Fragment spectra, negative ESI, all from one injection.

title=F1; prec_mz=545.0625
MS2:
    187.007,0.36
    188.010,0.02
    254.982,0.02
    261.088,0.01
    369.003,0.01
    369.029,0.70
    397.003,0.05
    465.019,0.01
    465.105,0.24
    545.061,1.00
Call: Losses from the precursor: SO3 to 465.105, C6H8O6 to 369.029. Collision energy 15.

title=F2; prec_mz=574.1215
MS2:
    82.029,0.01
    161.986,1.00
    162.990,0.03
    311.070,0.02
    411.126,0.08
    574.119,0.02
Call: Ranked ion formulas (unconfirmed): C18H30N3O14P2- 0.29; C30H24NO9S- 0.08. Collision energy 10.

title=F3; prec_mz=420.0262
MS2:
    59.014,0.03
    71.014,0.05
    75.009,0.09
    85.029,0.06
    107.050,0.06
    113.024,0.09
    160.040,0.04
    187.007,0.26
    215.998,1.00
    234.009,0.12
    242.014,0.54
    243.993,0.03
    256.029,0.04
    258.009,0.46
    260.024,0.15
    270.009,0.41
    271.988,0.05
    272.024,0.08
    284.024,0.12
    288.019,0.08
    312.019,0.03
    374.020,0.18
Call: Losses from the precursor: CH2O2 to 374.020. By mass alone: 113.024 C5H5O3-, 85.029 C4H5O2-, 75.009 C2H3O3-, 71.014 C3H3O2-. Ranked ion formulas (unconfirmed): C14H14NO12S- 0.14; C14H16NO10P2- 0.12. Collision energy 40.

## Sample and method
Organism listed for the study: Homo sapiens
Dataset: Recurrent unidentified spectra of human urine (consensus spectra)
